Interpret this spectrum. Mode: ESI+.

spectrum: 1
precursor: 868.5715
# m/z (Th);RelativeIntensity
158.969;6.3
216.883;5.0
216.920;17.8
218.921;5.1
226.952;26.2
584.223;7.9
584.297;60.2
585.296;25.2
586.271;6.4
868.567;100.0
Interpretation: Ion formula probably C45H84NNaO11P+. This ion alone may not settle the call. RT 557 s.

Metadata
Acquired on: maXis
Method: positive mode LC-MS/MS, maXis
Run type: blank
Study: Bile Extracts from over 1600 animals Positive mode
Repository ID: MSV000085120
